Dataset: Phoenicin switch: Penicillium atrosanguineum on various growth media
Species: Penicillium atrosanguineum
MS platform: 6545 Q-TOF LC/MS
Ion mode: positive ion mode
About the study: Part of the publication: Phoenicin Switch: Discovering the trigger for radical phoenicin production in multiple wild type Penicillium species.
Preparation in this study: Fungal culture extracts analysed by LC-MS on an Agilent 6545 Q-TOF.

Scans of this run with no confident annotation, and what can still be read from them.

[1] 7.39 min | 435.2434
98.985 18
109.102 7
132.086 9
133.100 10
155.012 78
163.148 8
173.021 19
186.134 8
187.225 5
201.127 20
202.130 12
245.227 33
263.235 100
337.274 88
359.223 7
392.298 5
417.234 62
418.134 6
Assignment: Losses from the precursor: H2O to 417.234. Fragments with one fitting formula: 163.148 C12H19+.

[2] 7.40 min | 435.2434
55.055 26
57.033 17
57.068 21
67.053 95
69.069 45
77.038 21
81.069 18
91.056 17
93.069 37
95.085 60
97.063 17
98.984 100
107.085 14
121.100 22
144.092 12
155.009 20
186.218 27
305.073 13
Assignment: Fragments with one fitting formula: 95.085 C7H11+, 93.069 C7H9+, 81.069 C6H9+, 77.038 C6H5+, 69.069 C5H9+, 67.053 C5H7+, 57.033 C3H5O+, 55.055 C4H7+.

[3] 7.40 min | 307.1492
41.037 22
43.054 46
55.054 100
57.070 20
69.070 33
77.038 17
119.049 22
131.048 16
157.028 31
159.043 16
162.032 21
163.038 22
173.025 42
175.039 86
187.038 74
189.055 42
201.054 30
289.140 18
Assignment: Losses from the precursor: H2O to 289.140. Fragments with one fitting formula: 77.038 C6H5+, 69.070 C5H9+, 57.070 C4H9+, 55.054 C4H7+, 43.054 C3H7+.

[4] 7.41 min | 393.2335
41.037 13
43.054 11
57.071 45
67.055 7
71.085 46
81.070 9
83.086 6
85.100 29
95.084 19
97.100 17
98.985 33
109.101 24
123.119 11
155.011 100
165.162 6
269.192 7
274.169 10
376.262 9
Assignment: Fragments with one fitting formula: 109.101 C8H13+, 85.100 C6H13+, 83.086 C6H11+, 81.070 C6H9+, 71.085 C5H11+, 67.055 C5H7+, 57.071 C4H9+, 43.054 C3H7+.

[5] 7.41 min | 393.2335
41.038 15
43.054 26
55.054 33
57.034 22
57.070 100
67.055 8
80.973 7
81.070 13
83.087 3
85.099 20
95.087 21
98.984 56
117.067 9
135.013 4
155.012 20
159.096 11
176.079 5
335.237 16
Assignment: Fragments with one fitting formula: 81.070 C6H9+, 57.070 C4H9+, 57.034 C3H5O+, 55.054 C4H7+, 43.054 C3H7+, 41.038 C3H5+.

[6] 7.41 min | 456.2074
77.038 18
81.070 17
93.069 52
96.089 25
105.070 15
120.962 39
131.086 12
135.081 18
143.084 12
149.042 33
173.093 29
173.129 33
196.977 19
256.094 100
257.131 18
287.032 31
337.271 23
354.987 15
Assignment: Fragments with one fitting formula: 135.081 C9H11O+, 131.086 C10H11+, 105.070 C8H9+, 93.069 C7H9+, 81.070 C6H9+, 77.038 C6H5+.

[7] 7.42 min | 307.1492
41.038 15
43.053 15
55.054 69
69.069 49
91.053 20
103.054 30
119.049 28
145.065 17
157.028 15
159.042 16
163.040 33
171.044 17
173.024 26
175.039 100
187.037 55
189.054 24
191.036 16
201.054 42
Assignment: Fragments with one fitting formula: 103.054 C8H7+, 55.054 C4H7+, 43.053 C3H7+, 41.038 C3H5+.

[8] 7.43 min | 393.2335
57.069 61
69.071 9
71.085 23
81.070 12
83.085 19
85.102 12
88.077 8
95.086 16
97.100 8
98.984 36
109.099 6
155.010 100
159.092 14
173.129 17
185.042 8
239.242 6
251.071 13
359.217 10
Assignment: Fragments with one fitting formula: 95.086 C7H11+, 88.077 C4H10NO+, 85.102 C6H13+, 83.085 C6H11+, 81.070 C6H9+, 71.085 C5H11+, 57.069 C4H9+.

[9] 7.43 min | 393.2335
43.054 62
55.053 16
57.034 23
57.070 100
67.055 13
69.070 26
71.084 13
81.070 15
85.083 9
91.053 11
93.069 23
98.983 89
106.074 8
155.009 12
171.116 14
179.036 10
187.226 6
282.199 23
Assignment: Fragments with one fitting formula: 93.069 C7H9+, 81.070 C6H9+, 69.070 C5H9+, 67.055 C5H7+, 57.070 C4H9+, 57.034 C3H5O+, 55.053 C4H7+, 43.054 C3H7+.

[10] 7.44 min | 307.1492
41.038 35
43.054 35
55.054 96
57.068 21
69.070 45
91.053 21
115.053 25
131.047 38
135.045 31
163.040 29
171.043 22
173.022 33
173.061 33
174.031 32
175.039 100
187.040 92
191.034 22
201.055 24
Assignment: Fragments with one fitting formula: 91.053 C7H7+, 69.070 C5H9+, 55.054 C4H7+, 43.054 C3H7+, 41.038 C3H5+. Often a marker: 91.053 (benzyl or tropylium); isomers are possible.

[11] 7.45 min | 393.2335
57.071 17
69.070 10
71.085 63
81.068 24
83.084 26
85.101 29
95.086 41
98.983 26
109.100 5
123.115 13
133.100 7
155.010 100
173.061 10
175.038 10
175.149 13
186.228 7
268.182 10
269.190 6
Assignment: Fragments with one fitting formula: 133.100 C10H13+, 95.086 C7H11+, 85.101 C6H13+, 71.085 C5H11+, 69.070 C5H9+, 57.071 C4H9+.

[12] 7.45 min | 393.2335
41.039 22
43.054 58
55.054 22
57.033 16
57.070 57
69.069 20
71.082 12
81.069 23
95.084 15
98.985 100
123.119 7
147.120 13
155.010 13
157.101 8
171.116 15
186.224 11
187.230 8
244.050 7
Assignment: Fragments with one fitting formula: 171.116 C13H15+, 157.101 C12H13+, 69.069 C5H9+, 57.070 C4H9+, 57.033 C3H5O+, 55.054 C4H7+, 43.054 C3H7+, 41.039 C3H5+.

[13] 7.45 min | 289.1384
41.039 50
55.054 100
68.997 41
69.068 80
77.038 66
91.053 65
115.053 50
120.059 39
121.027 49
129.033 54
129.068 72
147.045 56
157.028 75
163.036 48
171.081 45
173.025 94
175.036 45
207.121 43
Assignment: Fragments with one fitting formula: 91.053 C7H7+, 77.038 C6H5+, 55.054 C4H7+, 41.039 C3H5+. Often a marker: 91.053 (benzyl or tropylium); isomers are possible.

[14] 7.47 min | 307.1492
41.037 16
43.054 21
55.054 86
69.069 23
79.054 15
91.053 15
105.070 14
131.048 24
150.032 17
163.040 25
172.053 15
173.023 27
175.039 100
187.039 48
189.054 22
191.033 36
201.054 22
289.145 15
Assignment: Fragments with one fitting formula: 105.070 C8H9+, 79.054 C6H7+, 69.069 C5H9+, 55.054 C4H7+, 43.054 C3H7+, 41.037 C3H5+.

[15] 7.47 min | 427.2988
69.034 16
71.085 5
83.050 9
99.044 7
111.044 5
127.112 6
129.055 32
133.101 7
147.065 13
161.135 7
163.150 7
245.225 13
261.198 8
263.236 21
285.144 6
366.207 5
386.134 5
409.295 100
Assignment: Fragments with one fitting formula: 133.101 C10H13+, 129.055 C6H9O3+, 127.112 C8H15O+, 83.050 C5H7O+, 69.034 C4H5O+.

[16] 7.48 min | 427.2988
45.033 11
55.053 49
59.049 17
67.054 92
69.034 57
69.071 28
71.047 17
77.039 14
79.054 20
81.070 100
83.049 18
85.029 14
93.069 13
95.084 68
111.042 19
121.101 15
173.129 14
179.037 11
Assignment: Fragments with one fitting formula: 121.101 C9H13+, 81.070 C6H9+, 79.054 C6H7+, 77.039 C6H5+, 69.071 C5H9+, 67.054 C5H7+, 59.049 C3H7O+, 55.053 C4H7+.

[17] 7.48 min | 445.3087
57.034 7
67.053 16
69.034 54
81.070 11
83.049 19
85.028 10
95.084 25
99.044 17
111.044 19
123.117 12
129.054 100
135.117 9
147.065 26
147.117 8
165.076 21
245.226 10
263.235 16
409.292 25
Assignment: Best ion formula, uncertain: C31H41O2+.

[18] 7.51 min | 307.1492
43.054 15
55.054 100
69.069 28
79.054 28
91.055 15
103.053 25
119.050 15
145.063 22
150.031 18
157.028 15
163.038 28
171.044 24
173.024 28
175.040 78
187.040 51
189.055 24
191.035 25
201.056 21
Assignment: Fragments with one fitting formula: 91.055 C7H7+, 79.054 C6H7+, 69.069 C5H9+, 55.054 C4H7+, 43.054 C3H7+.

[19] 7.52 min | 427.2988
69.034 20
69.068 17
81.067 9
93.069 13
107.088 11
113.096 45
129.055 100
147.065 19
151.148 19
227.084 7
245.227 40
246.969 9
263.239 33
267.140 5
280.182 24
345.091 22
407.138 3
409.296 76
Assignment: Fragments with one fitting formula: 151.148 C11H19+, 129.055 C6H9O3+, 93.069 C7H9+, 69.034 C4H5O+.

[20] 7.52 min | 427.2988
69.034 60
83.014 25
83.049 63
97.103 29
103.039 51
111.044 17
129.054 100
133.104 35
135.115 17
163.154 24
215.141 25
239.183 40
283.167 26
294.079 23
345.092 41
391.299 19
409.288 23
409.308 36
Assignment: Losses from the precursor: H2O to 409.288. Fragments with one fitting formula: 163.154 C6H19N4O+, 103.039 C4H7O3+, 69.034 C4H5O+.

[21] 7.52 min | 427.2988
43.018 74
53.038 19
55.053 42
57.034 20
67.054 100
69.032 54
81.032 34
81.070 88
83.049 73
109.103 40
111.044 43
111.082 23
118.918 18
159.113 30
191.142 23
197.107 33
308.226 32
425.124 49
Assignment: [M+H-H2O]+ of C31H40O2; best candidate, uncertain: Menaquinone-4, CC(C)=CCCC(C)=CCCC(C)=CCCC(C)=CCC1=C(C)C(=O)c2ccccc2C1=O.
Chance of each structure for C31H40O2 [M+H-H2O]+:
Menaquinone-4, CC(C)=CCCC(C)=CCCC(C)=CCCC(C)=CCC1=C(C)C(=O)c2ccccc2C1=O: 0.58
none of these: 0.42

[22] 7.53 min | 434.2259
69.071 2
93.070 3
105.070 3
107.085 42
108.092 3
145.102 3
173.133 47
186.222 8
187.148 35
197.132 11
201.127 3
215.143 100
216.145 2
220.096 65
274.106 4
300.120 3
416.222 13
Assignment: Fragments with one fitting formula: 173.133 C13H17+, 107.085 C8H11+. Ranked ion formulas (unconfirmed): C18H38NNaO7P+ 0.09.

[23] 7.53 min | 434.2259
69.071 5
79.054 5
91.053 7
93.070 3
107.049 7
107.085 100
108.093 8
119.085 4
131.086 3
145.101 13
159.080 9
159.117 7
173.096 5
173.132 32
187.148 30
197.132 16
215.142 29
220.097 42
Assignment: Fragments with one fitting formula: 173.132 C13H17+, 159.117 C12H15+, 145.101 C11H13+, 107.085 C8H11+, 91.053 C7H7+, 69.071 C5H9+.

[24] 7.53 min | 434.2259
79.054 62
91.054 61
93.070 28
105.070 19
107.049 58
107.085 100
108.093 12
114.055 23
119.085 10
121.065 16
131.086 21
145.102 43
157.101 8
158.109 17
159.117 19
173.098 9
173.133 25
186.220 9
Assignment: Fragments with one fitting formula: 173.133 C13H17+, 145.102 C11H13+, 131.086 C10H11+, 114.055 C5H8NO2+, 107.085 C8H11+, 93.070 C7H9+, 91.054 C7H7+, 79.054 C6H7+. Often a marker: 91.054 (benzyl or tropylium); isomers are possible. Ranked ion formulas (unconfirmed): C18H38NNaO7P+ 0.09.

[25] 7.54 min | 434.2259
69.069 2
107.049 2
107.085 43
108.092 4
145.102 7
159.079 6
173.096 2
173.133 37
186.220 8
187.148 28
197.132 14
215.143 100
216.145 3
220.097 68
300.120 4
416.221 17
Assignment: Fragments with one fitting formula: 173.133 C13H17+, 145.102 C11H13+, 107.085 C8H11+. Ranked ion formulas (unconfirmed): C18H38NNaO7P+ 0.43.
